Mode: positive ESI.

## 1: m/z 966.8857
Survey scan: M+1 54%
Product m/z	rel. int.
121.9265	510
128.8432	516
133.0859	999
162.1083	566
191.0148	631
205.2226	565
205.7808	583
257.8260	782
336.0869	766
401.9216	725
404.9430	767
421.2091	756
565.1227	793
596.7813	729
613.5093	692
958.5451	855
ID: Best ion formula, uncertain: C63H116NO5+. This ion alone may not settle the call. Some main peaks are unassigned, so the spectrum may be mixed. Retention time: 13.5 min. Energy setting: 35.

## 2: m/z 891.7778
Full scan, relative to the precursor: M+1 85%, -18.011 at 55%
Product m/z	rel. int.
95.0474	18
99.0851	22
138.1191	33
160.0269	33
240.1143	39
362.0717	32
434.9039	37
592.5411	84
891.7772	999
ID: Best ion formula, uncertain: C57H104NaO5+. This ion alone may not settle the call. Retention time: 13.5 min. Energy setting: 35.

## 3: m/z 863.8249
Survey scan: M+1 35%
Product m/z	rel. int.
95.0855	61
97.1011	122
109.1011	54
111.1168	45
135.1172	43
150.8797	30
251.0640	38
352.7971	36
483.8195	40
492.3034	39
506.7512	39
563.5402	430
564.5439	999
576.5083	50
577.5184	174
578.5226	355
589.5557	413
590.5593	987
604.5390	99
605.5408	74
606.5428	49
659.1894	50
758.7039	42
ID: Composition C55H108NO5+; not identified further. What was isolated is the M+1 isotope of that ion. Retention time: 13.6 min. Energy setting: 35.

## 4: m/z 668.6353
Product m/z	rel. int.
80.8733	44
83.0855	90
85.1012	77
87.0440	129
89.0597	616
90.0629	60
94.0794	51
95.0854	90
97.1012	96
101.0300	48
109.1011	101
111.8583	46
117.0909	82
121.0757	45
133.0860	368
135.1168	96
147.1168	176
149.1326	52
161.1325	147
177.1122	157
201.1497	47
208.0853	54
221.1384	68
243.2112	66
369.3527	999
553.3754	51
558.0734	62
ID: Probably CE 18:1, C45H78O2, as [M+NH4]+. The spectrum may be mixed. Retention time: 13.6 min. Energy setting: 35.
Assigned peaks: 83.0855: C6H11+ | 85.1012: C6H13+ | 87.0440: C4H7O2+ | 95.0854: C7H11+ | 97.1012: C7H13+ | 109.1011: C8H13+ | 117.0909: C6H13O2+ | 135.1168: C10H15+ | 147.1168: C11H15+ | 149.1326: C11H17+ | 161.1325: C12H17+ | 243.2112: C18H27+ | 369.3527: C27H45+

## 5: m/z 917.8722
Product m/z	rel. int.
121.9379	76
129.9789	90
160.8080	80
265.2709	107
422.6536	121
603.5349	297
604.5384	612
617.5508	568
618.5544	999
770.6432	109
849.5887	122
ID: Best ion formula, uncertain: C59H114NO5+. What was isolated is the M+1 isotope of that ion. Retention time: 13.6 min. Energy setting: 35.

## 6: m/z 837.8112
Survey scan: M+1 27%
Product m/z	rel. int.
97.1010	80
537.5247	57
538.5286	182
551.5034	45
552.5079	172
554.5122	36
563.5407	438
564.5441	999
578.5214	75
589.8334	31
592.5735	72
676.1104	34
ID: Best ion formula, uncertain: C53H106NO5+. What was isolated is the M+1 isotope of that ion. Retention time: 13.6 min. Energy setting: 35.

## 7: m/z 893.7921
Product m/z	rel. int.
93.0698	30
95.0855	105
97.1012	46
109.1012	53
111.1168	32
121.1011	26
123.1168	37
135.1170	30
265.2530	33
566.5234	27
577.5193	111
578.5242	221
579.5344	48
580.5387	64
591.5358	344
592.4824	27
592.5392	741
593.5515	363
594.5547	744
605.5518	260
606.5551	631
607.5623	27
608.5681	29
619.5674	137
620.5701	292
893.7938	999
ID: Composition C57H106NaO5+; not identified further. Class: Glycerolipids. This ion alone may not settle the call. The spectrum may be mixed. Retention time: 13.6 min. Energy setting: 35.
Assigned peaks: 93.0698: C7H9+ | 95.0855: C7H11+ | 97.1012: C7H13+ | 109.1012: C8H13+ | 111.1168: C8H15+ | 123.1168: C9H15+ | 135.1170: C10H15+ | 265.2530: C18H33O+ | 577.5193: C37H69O4+ | 591.5358: C38H71O4+ | 593.5515: C38H73O4+ | 605.5518: C39H73O4+ | 619.5674: C40H75O4+ | 893.7938: precursor

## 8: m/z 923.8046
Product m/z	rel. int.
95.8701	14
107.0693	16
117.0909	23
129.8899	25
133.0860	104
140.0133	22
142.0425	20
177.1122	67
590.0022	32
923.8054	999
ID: Best ion formula, uncertain: C58H108NaO6+. The spectrum may be mixed. Retention time: 13.6 min. Energy setting: 35.
Assigned peaks: 107.0693: C4H11O3+ | 117.0909: C6H13O2+ | 923.8054: precursor

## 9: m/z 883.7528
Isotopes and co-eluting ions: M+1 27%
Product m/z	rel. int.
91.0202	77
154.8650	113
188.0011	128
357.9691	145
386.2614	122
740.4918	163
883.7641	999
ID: Composition C55H104KO5+; not identified further. This ion alone may not settle the call. Retention time: 13.6 min. Energy setting: 35.

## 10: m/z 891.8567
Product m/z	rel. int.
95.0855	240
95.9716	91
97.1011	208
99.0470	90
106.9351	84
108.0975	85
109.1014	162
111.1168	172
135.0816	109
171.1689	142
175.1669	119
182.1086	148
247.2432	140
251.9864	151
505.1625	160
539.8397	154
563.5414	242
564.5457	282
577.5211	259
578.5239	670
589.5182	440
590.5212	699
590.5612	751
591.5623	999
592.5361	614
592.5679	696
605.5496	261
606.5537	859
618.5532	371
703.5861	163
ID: Composition C57H112NO5+; not identified further. What was isolated is the M+1 isotope of that ion. Retention time: 13.6 min. Energy setting: 35.

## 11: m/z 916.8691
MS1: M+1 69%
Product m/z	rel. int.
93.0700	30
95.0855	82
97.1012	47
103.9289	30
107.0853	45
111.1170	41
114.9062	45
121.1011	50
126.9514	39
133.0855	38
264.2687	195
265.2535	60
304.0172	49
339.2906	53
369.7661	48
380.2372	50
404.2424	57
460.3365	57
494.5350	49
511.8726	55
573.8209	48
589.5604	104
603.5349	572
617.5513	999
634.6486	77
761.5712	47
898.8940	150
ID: Best ion formula, uncertain: C59H114NO5+. Retention time: 13.6 min. Energy setting: 35.
Assigned peaks: 95.0855: C7H11+ | 97.1012: C7H13+ | 107.0853: C8H11+ | 111.1170: C8H15+ | 121.1011: C9H13+ | 264.2687: C18H34N+ | 265.2535: C18H33O+ | 339.2906: C21H39O3+ | 603.5349: C39H71O4+ | 617.5513: C40H73O4+ | 634.6486: C42H84NO2+

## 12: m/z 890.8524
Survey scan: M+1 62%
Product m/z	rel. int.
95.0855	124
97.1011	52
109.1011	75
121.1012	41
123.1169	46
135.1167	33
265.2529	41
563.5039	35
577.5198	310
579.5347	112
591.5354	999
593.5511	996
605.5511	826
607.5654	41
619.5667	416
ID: Best ion formula, uncertain: C57H112NO5+. Retention time: 13.6 min. Energy setting: 35.
Assigned peaks: 95.0855: C7H11+ | 97.1011: C7H13+ | 109.1011: C8H13+ | 121.1012: C9H13+ | 123.1169: C9H15+ | 265.2529: C18H33O+ | 577.5198: C37H69O4+ | 579.5347: C37H71O4+ | 591.5354: C38H71O4+ | 593.5511: C38H73O4+ | 605.5511: C39H73O4+ | 607.5654: C39H75O4+ | 619.5667: C40H75O4+

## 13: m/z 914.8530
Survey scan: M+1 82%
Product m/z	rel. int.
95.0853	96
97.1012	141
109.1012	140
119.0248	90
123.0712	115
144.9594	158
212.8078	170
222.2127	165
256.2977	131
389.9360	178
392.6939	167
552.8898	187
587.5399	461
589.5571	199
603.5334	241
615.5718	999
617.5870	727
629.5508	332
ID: Best ion formula, uncertain: C59H112NO5+. Retention time: 13.6 min. Energy setting: 35.
Assigned peaks: 95.0853: C7H11+ | 97.1012: C7H13+ | 109.1012: C8H13+ | 587.5399: C39H71O3+ | 589.5571: C39H73O3+ | 603.5334: C39H71O4+ | 615.5718: C41H75O3+ | 617.5870: C41H77O3+ | 629.5508: C41H73O4+

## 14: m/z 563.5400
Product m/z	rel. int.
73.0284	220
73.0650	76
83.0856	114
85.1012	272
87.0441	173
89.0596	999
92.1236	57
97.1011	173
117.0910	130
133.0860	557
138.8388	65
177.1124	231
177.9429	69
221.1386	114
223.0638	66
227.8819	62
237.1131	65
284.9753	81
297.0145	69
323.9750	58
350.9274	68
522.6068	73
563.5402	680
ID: Small ions: 117.0910 C6H13O2+, 97.1011 C7H13+, 89.0596 C4H9O2+, 87.0441 C4H7O2+, 85.1012 C6H13+, 83.0856 C6H11+, 73.0650 C4H9O+, 73.0284 C3H5O2+. The spectrum may be mixed. Retention time: 13.6 min. Energy setting: 35.

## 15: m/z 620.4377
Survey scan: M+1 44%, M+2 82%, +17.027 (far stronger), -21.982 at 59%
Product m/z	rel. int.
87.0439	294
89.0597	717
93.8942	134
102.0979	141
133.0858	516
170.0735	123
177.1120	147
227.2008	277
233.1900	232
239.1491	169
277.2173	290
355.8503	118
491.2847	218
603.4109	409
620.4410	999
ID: Neutral losses: NH3 to 603.4109. Small ions: 89.0597 C4H9O2+, 87.0439 C4H7O2+. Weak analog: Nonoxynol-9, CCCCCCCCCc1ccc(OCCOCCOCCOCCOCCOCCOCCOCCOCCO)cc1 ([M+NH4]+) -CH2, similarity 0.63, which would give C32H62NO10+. Retention time: 13.6 min. Energy setting: 35.

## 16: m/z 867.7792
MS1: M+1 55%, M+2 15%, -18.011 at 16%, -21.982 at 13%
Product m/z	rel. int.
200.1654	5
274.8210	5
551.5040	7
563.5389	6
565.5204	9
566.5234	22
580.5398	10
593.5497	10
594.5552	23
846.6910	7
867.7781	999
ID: Composition C55H104NaO5+; not identified further. This ion alone may not settle the call. Retention time: 13.7 min. Energy setting: 35.

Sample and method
Organism or sample type: Homo sapiens
Mass spectrometer: Obitrap ID-X Tribrid
Sample: decomposition stage: Fresh; clinical group: deceased body donor; time: 2-10 days (fresh, pre-placement); method: reversed-phase C18, positive ESI, lipidomics; material: tibial bone
Project: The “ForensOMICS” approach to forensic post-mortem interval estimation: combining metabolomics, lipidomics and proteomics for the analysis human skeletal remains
